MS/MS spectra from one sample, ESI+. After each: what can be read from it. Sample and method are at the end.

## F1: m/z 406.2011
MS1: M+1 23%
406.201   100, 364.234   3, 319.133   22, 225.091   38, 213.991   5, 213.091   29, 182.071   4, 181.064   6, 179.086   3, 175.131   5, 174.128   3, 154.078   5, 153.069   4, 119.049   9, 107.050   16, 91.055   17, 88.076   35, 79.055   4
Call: C25H28NO4+; most likely C25H27NO4 as [M+H]+. No structure assigned. (p = 0.72). Eluted at 169 s.
Peaks:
- 79.055 C6H7+
- 88.076 C4H10NO+
- 91.055 C7H7+
- 107.050 C7H7O+
- 119.049 C8H7O+
- 154.078 C12H10+•
- 174.128 C12H16N+
- 179.086 C14H11+
- 225.091 C15H13O2+
- 406.201 C25H28NO4+ (precursor)
Structure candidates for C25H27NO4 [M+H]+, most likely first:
- Oc1ccccc1Cc1cccc(Cc2cccc(CN3CCOCC3)c2O)c1O (in silico) (15%)
- other (85%)

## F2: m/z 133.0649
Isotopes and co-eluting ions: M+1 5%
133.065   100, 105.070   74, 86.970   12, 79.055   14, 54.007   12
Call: C9H9O+; most likely C9H8O as [M+H]+. No structure assigned. (p = 0.77). Eluted at 169 s.
Peaks:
- 79.055 C6H7+ (loss of C3H2O)
- 105.070 C8H9+ (loss of CO)
- 133.065 C9H9O+ (precursor)
Structure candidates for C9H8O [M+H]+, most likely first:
- cinnamaldehyde, O=CC=Cc1ccccc1 (32%)
- 5,6-dihydroinden-1-one, O=C1C=CC2=CCCC=C12 (13%)
- other (55%)

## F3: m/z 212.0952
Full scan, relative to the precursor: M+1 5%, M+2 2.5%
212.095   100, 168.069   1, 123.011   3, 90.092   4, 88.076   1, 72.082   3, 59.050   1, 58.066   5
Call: The ion is C7H18NO4S+. (p = 1.00). Eluted at 174 s.
Peaks:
- 58.066 C3H8N+
- 59.050 C3H7O+
- 72.082 C4H10N+
- 88.076 C4H10NO+
- 90.092 C4H12NO+
- 123.011 C3H7O3S+ (loss of C4H11NO)
- 168.069 C5H14NO3S+ (loss of C2H4O)
- 212.095 C7H18NO4S+ (precursor)
Structure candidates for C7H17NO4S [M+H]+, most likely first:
- C[N+](C)(CCO)CCCS(=O)(=O)[O-] (30%)
- other (70%)

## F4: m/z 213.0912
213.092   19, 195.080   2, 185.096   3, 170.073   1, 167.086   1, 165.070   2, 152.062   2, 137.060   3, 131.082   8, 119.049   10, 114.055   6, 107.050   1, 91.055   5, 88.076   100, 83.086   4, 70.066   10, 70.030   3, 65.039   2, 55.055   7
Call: No confident formula. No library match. The spectrum may be mixed. Eluted at 174 s.

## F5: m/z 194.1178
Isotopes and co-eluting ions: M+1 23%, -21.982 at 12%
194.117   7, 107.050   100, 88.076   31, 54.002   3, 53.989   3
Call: C11H16NO2+; most likely C11H15NO2 as [M+H]+. No structure assigned. (p = 0.75). Eluted at 193 s.
Peaks:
- 88.076 C4H10NO+
- 107.050 C7H7O+ (loss of C4H9NO)
- 194.117 C11H16NO2+ (precursor)
Structure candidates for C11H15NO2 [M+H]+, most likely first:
- 2-(morpholin-4-ylmethyl)phenol, Oc1ccccc1CN1CCOCC1 (36%)
- 4-(morpholin-4-ylmethyl)phenol, Oc1ccc(CN2CCOCC2)cc1 (18%)
- other (46%)

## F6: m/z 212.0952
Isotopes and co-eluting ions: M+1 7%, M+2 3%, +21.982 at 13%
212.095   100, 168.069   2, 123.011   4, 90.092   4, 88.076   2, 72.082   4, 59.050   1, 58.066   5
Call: The ion is C7H18NO4S+. (p = 1.00). Eluted at 251 s.
Peaks:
- 58.066 C3H8N+
- 59.050 C3H7O+
- 72.082 C4H10N+
- 88.076 C4H10NO+
- 90.092 C4H12NO+
- 123.011 C3H7O3S+ (loss of C4H11NO)
- 168.069 C5H14NO3S+ (loss of C2H4O)
- 212.095 C7H18NO4S+ (precursor)
Structure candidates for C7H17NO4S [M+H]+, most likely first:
- C[N+](C)(CCO)CCCS(=O)(=O)[O-] (30%)
- other (70%)

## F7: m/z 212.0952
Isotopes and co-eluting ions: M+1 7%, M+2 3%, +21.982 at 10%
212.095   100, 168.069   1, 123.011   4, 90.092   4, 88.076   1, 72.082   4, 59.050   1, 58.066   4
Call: The ion is C7H18NO4S+. (p = 1.00). Eluted at 329 s.
Peaks:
- 58.066 C3H8N+
- 59.050 C3H7O+
- 72.082 C4H10N+
- 88.076 C4H10NO+
- 90.092 C4H12NO+
- 123.011 C3H7O3S+ (loss of C4H11NO)
- 168.069 C5H14NO3S+ (loss of C2H4O)
- 212.095 C7H18NO4S+ (precursor)
Structure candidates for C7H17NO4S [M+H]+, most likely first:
- C[N+](C)(CCO)CCCS(=O)(=O)[O-] (30%)
- other (70%)

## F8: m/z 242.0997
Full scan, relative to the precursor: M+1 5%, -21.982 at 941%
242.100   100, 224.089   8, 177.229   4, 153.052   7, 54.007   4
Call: [M+Na]+ of C9H17NO5; best candidate, uncertain: pantothenic acid, CC(C)(CO)C(O)C(=O)NCCC(=O)O. Eluted at 367 s.

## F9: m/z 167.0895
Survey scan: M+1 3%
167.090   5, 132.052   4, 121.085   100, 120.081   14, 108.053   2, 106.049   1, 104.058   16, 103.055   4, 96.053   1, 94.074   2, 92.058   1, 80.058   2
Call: The ion is C9H12NO2+. What was isolated is the M+1 isotope of that ion. Eluted at 407 s.

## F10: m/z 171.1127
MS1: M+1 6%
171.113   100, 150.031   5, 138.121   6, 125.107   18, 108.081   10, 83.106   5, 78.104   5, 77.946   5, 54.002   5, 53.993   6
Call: The ion is C8H15N2O2+. This scan alone may not settle the call. Eluted at 409 s.

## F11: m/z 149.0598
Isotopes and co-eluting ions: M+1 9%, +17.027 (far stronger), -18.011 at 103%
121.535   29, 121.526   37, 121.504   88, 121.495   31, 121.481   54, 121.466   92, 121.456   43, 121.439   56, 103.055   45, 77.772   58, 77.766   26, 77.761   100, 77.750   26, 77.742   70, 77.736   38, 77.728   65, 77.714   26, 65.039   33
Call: The ion is C9H9O2+. This scan alone may not settle the call. Much of the strong signal is not assigned to this ion. Eluted at 413 s.

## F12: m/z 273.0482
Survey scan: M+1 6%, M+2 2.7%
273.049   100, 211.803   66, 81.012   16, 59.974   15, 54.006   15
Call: Likely inorganic or metal-containing ion. (p = 0.65). Eluted at 471 s.

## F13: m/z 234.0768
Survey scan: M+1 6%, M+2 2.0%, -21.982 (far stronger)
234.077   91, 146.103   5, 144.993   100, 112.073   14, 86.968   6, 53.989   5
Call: Best ion formula, uncertain: C7H17NNaO4S+. This scan alone may not settle the call. (p = 0.82). Eluted at 481 s.
Peaks:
- 112.073 C4H11NNaO+
- 144.993 C3H6NaO3S+ (loss of C4H11NO)
- 234.077 C7H17NNaO4S+ (precursor)

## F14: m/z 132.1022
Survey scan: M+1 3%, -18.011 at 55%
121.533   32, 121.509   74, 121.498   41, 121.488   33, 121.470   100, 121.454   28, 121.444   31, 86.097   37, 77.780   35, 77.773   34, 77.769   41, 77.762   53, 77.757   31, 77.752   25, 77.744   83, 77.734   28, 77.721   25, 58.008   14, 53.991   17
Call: C6H14NO2+; most likely C6H13NO2 as [M+H]+. No structure assigned. Much of the strong signal is not assigned to this ion. Eluted at 507 s.

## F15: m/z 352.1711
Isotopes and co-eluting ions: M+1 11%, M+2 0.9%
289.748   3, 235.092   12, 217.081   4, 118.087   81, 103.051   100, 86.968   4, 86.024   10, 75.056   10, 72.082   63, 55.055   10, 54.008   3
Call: Tentative formulas, best first: C13H26N3O8+ 0.59. Top candidate: [M+H]+ of C13H25N3O8. Under C13H26N3O8+: fragment formulas: 118.087 C5H12NO2+, 103.051 C3H7N2O2+, 86.024 C3H4NO2+, 75.056 C2H7N2O+, 72.082 C4H10N+, 55.055 C4H7+. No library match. Eluted at 533 s.

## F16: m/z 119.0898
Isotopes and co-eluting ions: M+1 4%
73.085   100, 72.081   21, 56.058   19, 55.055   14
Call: The ion is C5H12NO2+. What was isolated is the M+1 isotope of that ion. Eluted at 533 s.

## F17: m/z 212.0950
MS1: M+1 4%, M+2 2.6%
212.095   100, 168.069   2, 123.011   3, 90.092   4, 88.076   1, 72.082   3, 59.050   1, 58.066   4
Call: The ion is C7H18NO4S+. (p = 1.00). Eluted at 559 s.
Peaks:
- 58.066 C3H8N+
- 59.050 C3H7O+
- 72.082 C4H10N+
- 88.076 C4H10NO+
- 90.092 C4H12NO+
- 123.011 C3H7O3S+ (loss of C4H11NO)
- 168.069 C5H14NO3S+ (loss of C2H4O)
- 212.095 C7H18NO4S+ (precursor)
Structure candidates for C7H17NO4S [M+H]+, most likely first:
- C[N+](C)(CCO)CCCS(=O)(=O)[O-] (30%)
- other (70%)

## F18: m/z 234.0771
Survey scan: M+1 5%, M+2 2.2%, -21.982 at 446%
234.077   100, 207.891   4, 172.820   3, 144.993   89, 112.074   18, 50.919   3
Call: Best ion formula, uncertain: C7H17NNaO4S+. (p = 0.55). Eluted at 643 s.
Peaks:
- 112.074 C4H11NNaO+
- 144.993 C3H6NaO3S+ (loss of C4H11NO)
- 234.077 C7H17NNaO4S+ (precursor)
Structure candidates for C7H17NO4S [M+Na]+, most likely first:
- C[N+](C)(CCO)CCCS(=O)(=O)[O-] (22%)
- other (78%)

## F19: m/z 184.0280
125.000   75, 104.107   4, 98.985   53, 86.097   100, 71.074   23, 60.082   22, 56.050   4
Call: No confident formula. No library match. The spectrum may be mixed. Eluted at 701 s.

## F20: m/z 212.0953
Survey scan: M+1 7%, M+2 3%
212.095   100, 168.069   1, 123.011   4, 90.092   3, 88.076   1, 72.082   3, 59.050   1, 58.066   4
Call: The ion is C7H18NO4S+. (p = 1.00). Eluted at 790 s.
Peaks:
- 58.066 C3H8N+
- 59.050 C3H7O+
- 72.082 C4H10N+
- 88.076 C4H10NO+
- 90.092 C4H12NO+
- 123.011 C3H7O3S+ (loss of C4H11NO)
- 168.069 C5H14NO3S+ (loss of C2H4O)
- 212.095 C7H18NO4S+ (precursor)
Structure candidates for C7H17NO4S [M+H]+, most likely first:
- C[N+](C)(CCO)CCCS(=O)(=O)[O-] (30%)
- other (70%)

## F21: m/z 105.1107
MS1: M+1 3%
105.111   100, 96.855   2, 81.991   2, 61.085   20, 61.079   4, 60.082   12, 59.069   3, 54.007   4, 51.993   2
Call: Neutral losses: C2H6O to 59.069. No confident formula. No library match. Eluted at 886 s.

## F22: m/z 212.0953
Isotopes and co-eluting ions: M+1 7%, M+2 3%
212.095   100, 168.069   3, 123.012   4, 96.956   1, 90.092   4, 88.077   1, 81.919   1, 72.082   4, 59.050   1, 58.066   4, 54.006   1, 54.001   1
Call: The ion is C7H18NO4S+. (p = 1.00). Eluted at 943 s.
Peaks:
- 58.066 C3H8N+
- 59.050 C3H7O+
- 72.082 C4H10N+
- 88.077 C4H10NO+
- 90.092 C4H12NO+
- 123.012 C3H7O3S+ (loss of C4H11NO)
- 168.069 C5H14NO3S+ (loss of C2H4O)
- 212.095 C7H18NO4S+ (precursor)
Structure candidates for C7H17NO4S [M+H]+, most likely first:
- C[N+](C)(CCO)CCCS(=O)(=O)[O-] (30%)
- other (70%)

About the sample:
Organism or sample type: Homo sapiens
Acquired on: Thermo Q Exactive HF hybrid Orbitrap
Sample: treatment: DON (6-diazo-5-oxo-L-norleucine); material: cultured PDAC cells; chromatography: HILIC; WatersTM CSH-C18 (2.1 x100 mm, 1.7 μm)
Data set: Targeting Pancreatic Cancer Metabolic Dependencies through Glutamine Antagonism (Lipidomics-human)
